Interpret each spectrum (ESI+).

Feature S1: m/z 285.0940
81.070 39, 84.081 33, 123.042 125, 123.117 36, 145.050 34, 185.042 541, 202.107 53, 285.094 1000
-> Mass differences fit C6H10O5 to 123.042. Tentative formulas, best first: C11H18NaO7+, score 0.63. Top candidate: [M+Na]+ of C11H18O7. Under C11H18NaO7+: peaks explained: 185.042 C6H10NaO5+, 145.050 C6H9O4+, 123.117 C9H15+, 123.042 C5H8NaO2+, 81.070 C6H9+. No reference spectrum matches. Retention time: 7.9 min.

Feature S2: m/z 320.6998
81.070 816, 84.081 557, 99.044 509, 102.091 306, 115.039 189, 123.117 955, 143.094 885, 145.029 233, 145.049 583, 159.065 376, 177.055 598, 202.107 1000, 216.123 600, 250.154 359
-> Fragments with one fitting formula: 115.039 C5H7O3+, 102.091 C5H12NO+, 99.044 C5H7O2+, 84.081 C5H10N+, 81.070 C6H9+. Commonly read as 84.081 (lysine or pipecolate immonium), though other structures fit. No formula scored well. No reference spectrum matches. Retention time: 8.0 min.

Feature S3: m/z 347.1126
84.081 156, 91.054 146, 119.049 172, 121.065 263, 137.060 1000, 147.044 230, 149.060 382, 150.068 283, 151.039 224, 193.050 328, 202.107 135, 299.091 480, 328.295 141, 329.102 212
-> Mass differences fit H2O to 329.102. Fragments with one fitting formula: 121.065 C8H9O+, 91.054 C7H7+, 84.081 C5H10N+. Commonly read as 84.081 (lysine or pipecolate immonium), though other structures fit. No formula scored well. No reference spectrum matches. Retention time: 8.0 min.

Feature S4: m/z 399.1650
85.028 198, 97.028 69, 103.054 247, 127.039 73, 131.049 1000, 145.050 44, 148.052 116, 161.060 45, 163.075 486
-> Tentatively COc1cc(C=CCO)ccc1OC(CO)COC1OC(CO)C(O)C(O)C1O or a related isomer (C19H28O10, [M+H-H2O]+). Estimated probability 0.51. Retention time: 8.0 min.
Peaks: 85.028 C4H5O2+; 97.028 C5H5O2+; 103.054 C8H7+; 127.039 C6H7O3+; 131.049 C9H7O+; 145.050 C6H9O4+; 148.052 C9H8O2+•; 161.060 C10H9O2+; 163.075 C10H11O2+
Ranked candidates for C19H28O10 [M+H-H2O]+: COc1cc(C=CCO)ccc1OC(CO)COC1OC(CO)C(O)C(O)C1O: 14%; COc1cc(C=CCOC(CO)COC2OC(CO)C(O)C(O)C2O)ccc1O: 4%; something else: 82%

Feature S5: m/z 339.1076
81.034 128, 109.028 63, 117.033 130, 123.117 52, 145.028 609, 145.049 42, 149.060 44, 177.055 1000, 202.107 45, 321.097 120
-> Tentatively HY-N2723, COc1cc(C=CC(=O)OCC2OC(O)C(O)C(O)C2O)ccc1O or a related isomer (C16H20O9, [M+H-H2O]+). Class: Cinnamic acids and derivatives. Estimated probability 0.51. Retention time: 8.0 min.
Peaks: 81.034 C5H5O+; 109.028 C6H5O2+; 117.033 C8H5O+; 123.117 C9H15+; 145.028 C9H5O2+ (loss of C7H14O6); 145.049 C6H9O4+ (loss of C10H10O4); 149.060 C9H9O2+ (loss of C7H10O6); 177.055 C10H9O3+ (loss of C6H10O5); 321.097 C16H17O7+ (loss of H2O)
Ranked candidates for C16H20O9 [M+H-H2O]+: HY-N2723, COc1cc(C=CC(=O)OCC2OC(O)C(O)C(O)C2O)ccc1O: 17%; Feruloyl Hexoside, COc1cc(C=CC(=O)OC2OC(CO)C(O)C(O)C2O)ccc1O: 14%; something else: 69%

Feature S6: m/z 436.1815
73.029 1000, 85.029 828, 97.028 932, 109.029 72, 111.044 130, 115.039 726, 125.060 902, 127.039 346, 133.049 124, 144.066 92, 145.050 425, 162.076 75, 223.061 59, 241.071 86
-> Tentatively guaiacol-GX, COc1ccccc1OC1OC(COC2OCC(O)C(O)C2O)C(O)C(O)C1O or a related isomer (C18H26O11, [M+NH4]+). Class: Organooxygen compounds. Estimated probability 0.52. Retention time: 8.1 min.
Peaks: 73.029 C3H5O2+; 85.029 C4H5O2+; 97.028 C5H5O2+; 109.029 C6H5O2+; 111.044 C6H7O2+; 115.039 C5H7O3+; 125.060 C7H9O2+; 127.039 C6H7O3+; 133.049 C5H9O4+; 145.050 C6H9O4+; 162.076 C6H12NO4+; 223.061 C11H11O5+; 241.071 C11H13O6+ (loss of C7H17NO5)
Ranked candidates for C18H26O11 [M+NH4]+: guaiacol-GX, COc1ccccc1OC1OC(COC2OCC(O)C(O)C2O)C(O)C(O)C1O: 26%; something else: 74%

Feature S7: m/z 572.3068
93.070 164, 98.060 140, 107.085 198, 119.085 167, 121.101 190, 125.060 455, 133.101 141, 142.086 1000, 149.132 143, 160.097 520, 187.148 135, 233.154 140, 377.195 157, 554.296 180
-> Tentative composition C28H46NO11+. Estimated probability 0.69. Retention time: 8.1 min.
Peaks: 93.070 C7H9+; 98.060 C5H8NO+; 107.085 C8H11+; 119.085 C9H11+; 121.101 C9H13+; 125.060 C7H9O2+; 133.101 C10H13+; 142.086 C7H12NO2+; 149.132 C11H17+; 160.097 C7H14NO3+; 187.148 C14H19+; 233.154 C15H21O2+; 377.195 C21H29O6+ (loss of C7H17NO5); 554.296 C28H44NO10+ (loss of H2O)

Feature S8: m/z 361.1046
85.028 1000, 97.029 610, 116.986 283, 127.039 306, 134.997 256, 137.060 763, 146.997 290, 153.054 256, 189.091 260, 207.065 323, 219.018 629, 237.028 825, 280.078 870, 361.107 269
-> Fragments with one fitting formula: 127.039 C6H7O3+, 97.029 C5H5O2+, 85.028 C4H5O2+. No formula scored well. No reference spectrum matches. Retention time: 8.1 min.

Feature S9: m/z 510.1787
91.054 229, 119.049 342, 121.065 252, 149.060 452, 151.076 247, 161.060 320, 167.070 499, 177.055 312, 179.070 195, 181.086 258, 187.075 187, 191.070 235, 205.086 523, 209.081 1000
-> Tentative composition C24H32NO9S+. Estimated probability 0.79. Retention time: 8.2 min.
Peaks: 91.054 C7H7+; 119.049 C8H7O+; 121.065 C8H9O+; 149.060 C9H9O2+; 151.076 C9H11O2+; 161.060 C10H9O2+; 167.070 C9H11O3+; 177.055 C10H9O3+; 179.070 C10H11O3+; 181.086 C10H13O3+; 187.075 C12H11O2+; 191.070 C11H11O3+; 205.086 C12H13O3+; 209.081 C11H13O4+

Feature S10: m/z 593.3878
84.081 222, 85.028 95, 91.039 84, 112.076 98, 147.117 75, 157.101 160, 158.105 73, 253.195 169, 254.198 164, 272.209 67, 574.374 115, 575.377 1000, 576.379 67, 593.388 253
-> The ion is C33H54NO8+. The selected precursor is its M+1 isotope peak. Retention time: 8.2 min.

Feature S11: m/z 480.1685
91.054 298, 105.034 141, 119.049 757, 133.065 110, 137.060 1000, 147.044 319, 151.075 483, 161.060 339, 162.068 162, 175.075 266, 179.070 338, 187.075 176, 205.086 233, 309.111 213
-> Tentative composition C23H30NO8S+. Estimated probability 0.79. Retention time: 8.2 min.
Peaks: 91.054 C7H7+; 105.034 C7H5O+; 119.049 C8H7O+; 133.065 C9H9O+; 137.060 C8H9O2+; 147.044 C9H7O2+; 151.075 C9H11O2+; 161.060 C10H9O2+; 162.068 C10H10O2+•; 175.075 C11H11O2+; 179.070 C10H11O3+; 187.075 C12H11O2+; 205.086 C12H13O3+; 309.111 C19H17O4+ (loss of C4H13NO4S)

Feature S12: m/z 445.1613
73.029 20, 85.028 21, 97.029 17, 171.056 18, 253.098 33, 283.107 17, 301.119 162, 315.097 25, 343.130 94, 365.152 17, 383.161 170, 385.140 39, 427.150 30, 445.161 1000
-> Likely metal adduct ion. Estimated probability 0.72. Retention time: 8.2 min.

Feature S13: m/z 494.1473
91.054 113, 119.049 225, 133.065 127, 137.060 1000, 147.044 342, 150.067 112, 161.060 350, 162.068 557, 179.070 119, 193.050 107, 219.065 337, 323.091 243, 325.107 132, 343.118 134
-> Tentative composition C23H28NO9S+. Estimated probability 0.78. Retention time: 8.3 min.
Peaks: 91.054 C7H7+; 119.049 C8H7O+; 133.065 C9H9O+; 137.060 C8H9O2+; 147.044 C9H7O2+; 150.067 C9H10O2+•; 161.060 C10H9O2+; 162.068 C10H10O2+•; 179.070 C10H11O3+; 193.050 C10H9O4+; 219.065 C12H11O4+; 323.091 C19H15O5+ (loss of C4H13NO4S); 325.107 C19H17O5+ (loss of C4H11NO4S); 343.118 C19H19O6+ (loss of C4H9NO3S)

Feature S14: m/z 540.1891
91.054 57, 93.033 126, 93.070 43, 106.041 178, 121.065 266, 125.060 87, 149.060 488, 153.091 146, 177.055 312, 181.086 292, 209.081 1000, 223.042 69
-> Fragments with one fitting formula: 125.060 C7H9O2+, 121.065 C8H9O+, 93.033 C6H5O+, 91.054 C7H7+. Tentative formulas, best first: C21H34NO15+, score 0.17. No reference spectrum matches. Retention time: 8.3 min.

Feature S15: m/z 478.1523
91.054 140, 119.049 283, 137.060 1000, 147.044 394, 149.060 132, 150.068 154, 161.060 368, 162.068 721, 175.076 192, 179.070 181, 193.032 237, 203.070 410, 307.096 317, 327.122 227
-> Reads as calcium adduct ion (CaC17H32N3O8S+). Estimated probability 0.52. Retention time: 8.4 min.

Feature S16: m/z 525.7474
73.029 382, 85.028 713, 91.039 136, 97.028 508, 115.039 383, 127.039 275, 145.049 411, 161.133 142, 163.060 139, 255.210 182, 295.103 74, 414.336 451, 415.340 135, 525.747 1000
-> Fragments with one fitting formula: 161.133 C12H17+, 115.039 C5H7O3+, 97.028 C5H5O2+, 91.039 C3H7O3+, 85.028 C4H5O2+, 73.029 C3H5O2+. No formula scored well. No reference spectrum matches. Retention time: 8.5 min.

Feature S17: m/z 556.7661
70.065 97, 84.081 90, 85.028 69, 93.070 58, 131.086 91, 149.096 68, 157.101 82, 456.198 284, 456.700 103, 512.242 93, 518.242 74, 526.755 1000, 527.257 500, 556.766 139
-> Mass differences fit CH2O to 526.755. Fragments with one fitting formula: 157.101 C12H13+, 131.086 C10H11+, 93.070 C7H9+, 85.028 C4H5O2+, 84.081 C5H10N+, 70.065 C4H8N+. No formula scored well. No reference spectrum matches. Retention time: 8.5 min.

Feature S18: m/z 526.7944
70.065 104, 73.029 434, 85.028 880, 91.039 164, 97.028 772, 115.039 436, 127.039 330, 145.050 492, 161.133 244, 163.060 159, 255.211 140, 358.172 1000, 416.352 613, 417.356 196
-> Fragments with one fitting formula: 161.133 C12H17+, 127.039 C6H7O3+, 115.039 C5H7O3+, 97.028 C5H5O2+, 91.039 C3H7O3+, 85.028 C4H5O2+, 73.029 C3H5O2+, 70.065 C4H8N+. No formula scored well. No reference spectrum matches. Retention time: 8.6 min.

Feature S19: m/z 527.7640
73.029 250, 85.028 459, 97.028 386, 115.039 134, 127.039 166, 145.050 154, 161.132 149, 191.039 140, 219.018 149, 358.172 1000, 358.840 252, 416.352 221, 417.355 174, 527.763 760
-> Fragments with one fitting formula: 161.132 C12H17+, 127.039 C6H7O3+, 115.039 C5H7O3+, 97.028 C5H5O2+, 85.028 C4H5O2+, 73.029 C3H5O2+. No formula scored well. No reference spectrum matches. Retention time: 8.6 min.

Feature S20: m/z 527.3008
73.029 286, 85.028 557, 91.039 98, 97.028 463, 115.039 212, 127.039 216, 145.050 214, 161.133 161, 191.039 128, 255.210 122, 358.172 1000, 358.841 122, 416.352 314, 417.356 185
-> Fragments with one fitting formula: 161.133 C12H17+, 127.039 C6H7O3+, 115.039 C5H7O3+, 97.028 C5H5O2+, 91.039 C3H7O3+, 85.028 C4H5O2+, 73.029 C3H5O2+. No formula scored well. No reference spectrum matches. Retention time: 8.6 min.

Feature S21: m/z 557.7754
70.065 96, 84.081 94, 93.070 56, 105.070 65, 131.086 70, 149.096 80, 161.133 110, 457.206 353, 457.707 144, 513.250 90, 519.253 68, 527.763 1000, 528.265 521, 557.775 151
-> Fragments with one fitting formula: 161.133 C12H17+, 149.096 C10H13O+, 131.086 C10H11+, 105.070 C8H9+, 93.070 C7H9+, 84.081 C5H10N+, 70.065 C4H8N+. No formula scored well. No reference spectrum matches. Retention time: 8.6 min.

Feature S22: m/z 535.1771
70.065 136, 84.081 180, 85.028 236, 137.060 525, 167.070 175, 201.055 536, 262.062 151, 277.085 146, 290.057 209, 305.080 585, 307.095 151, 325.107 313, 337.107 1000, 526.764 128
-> Fragments with one fitting formula: 85.028 C4H5O2+, 84.081 C5H10N+, 70.065 C4H8N+. Commonly read as 84.081 (lysine or pipecolate immonium), though other structures fit. No formula scored well. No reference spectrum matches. Retention time: 8.7 min.

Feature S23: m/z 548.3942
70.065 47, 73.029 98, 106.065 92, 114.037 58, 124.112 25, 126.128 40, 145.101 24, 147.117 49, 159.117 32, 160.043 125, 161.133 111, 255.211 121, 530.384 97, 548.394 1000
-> Likely formula C32H53NO6 ([M+H]+, ion C32H54NO6+). Class: Steroids and steroid derivatives. Estimated probability 0.96. Retention time: 8.7 min.
Peaks: 70.065 C4H8N+; 73.029 C3H5O2+; 106.065 C7H8N+; 124.112 C8H14N+; 126.128 C8H16N+; 145.101 C11H13+; 147.117 C11H15+; 159.117 C12H15+; 161.133 C12H17+; 255.211 C19H27+; 530.384 C32H52NO5+ (loss of H2O); 548.394 C32H54NO6+ (precursor)
Ranked candidates for C32H53NO6 [M+H]+: CC1CCC2(NC1)OC1CC3C4CCC5CC(OC6OCC(O)C(O)C6O)CCC5(C)C4CCC3(C)C1C2C (in silico): 17%; something else: 83%

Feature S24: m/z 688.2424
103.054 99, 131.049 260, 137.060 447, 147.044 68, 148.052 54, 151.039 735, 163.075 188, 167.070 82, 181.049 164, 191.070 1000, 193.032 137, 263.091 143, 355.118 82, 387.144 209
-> Tentative composition C34H42NO12S+. Estimated probability 0.53. Retention time: 8.8 min.
Peaks: 103.054 C8H7+; 131.049 C9H7O+; 137.060 C8H9O2+; 147.044 C9H7O2+; 151.039 C8H7O3+; 163.075 C10H11O2+; 167.070 C9H11O3+; 181.049 C9H9O4+; 191.070 C11H11O3+; 193.032 C10H9O2S+; 263.091 C14H15O5+; 355.118 C20H19O6+; 387.144 C21H23O7+

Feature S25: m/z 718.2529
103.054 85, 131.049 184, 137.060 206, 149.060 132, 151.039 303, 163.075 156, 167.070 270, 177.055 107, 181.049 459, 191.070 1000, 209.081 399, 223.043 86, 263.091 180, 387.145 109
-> Fragments with one fitting formula: 103.054 C8H7+. Tentative formulas, best first: C31H44NO18+, score 0.43; C29H45NNaO18+, score 0.10. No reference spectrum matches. Retention time: 8.8 min.

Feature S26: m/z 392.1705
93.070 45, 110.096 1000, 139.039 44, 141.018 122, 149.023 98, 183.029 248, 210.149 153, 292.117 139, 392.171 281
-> Tentative formulas, best first: C20H26NO7+, score 0.89. Under C20H26NO7+: peaks explained: 292.117 C15H18NO5+, 210.149 C12H20NO2+, 183.029 C8H7O5+, 149.023 C8H5O3+, 141.018 C6H5O4+, 139.039 C7H7O3+, 93.070 C7H9+. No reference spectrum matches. Retention time: 8.9 min.

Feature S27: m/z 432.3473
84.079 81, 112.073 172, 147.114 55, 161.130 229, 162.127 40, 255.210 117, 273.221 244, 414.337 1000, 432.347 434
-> Tentative composition C27H46NO3+. Another ion of the same compound would help confirm this. Estimated probability 0.83. Retention time: 9.0 min.
Peaks: 162.127 C11H16N+; 255.210 C19H27+ (loss of C8H19NO3); 273.221 C19H29O+ (loss of C8H17NO2); 414.337 C27H44NO2+ (loss of H2O); 432.347 C27H46NO3+ (precursor)

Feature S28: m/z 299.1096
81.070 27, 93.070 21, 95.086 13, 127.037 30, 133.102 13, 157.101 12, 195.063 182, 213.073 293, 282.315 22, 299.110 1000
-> [M+Na]+ of C12H20O7; best candidate, uncertain: 3R-[3R-(3R-Hydroxybutyryloxy)-butyryloxy)buteric acid, CC(O)CC(=O)OC(C)CC(=O)OC(C)CC(=O)O. Estimated probability 0.65. Retention time: 9.0 min.
Peaks: 81.070 C6H9+; 93.070 C7H9+; 95.086 C7H11+; 127.037 C4H8NaO3+ (loss of C8H12O4); 133.102 C10H13+ (loss of C2H7NaO7); 157.101 C12H13+ (loss of H7NaO7); 195.063 C8H12NaO4+ (loss of C4H8O3); 213.073 C8H14NaO5+ (loss of C4H6O2); 299.110 C12H20NaO7+ (precursor)
Ranked candidates for C12H20O7 [M+Na]+: 3R-[3R-(3R-Hydroxybutyryloxy)-butyryloxy)buteric acid, CC(O)CC(=O)OC(C)CC(=O)OC(C)CC(=O)O: 65%; something else: 35%

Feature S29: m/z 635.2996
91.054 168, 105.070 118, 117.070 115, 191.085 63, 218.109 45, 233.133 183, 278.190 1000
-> Fragments with one fitting formula: 117.070 C9H9+, 105.070 C8H9+, 91.054 C7H7+. Commonly read as 91.054 (benzyl or tropylium), though other structures fit. Tentative formulas, best first: C32H47N2O9S+, score 0.25. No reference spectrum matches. Retention time: 9.0 min.

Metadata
Source: Solanum lycopersicum
Mass spectrometer: Q Exactive
Study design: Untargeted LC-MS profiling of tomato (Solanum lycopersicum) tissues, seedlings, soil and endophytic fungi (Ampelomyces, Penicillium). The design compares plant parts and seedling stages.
Material: Seedling
Time: 2 days post planting
Method: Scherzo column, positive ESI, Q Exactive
Extract: methanol-water (1:1)
Study: Tomato Endophyte Positive Mode
Repository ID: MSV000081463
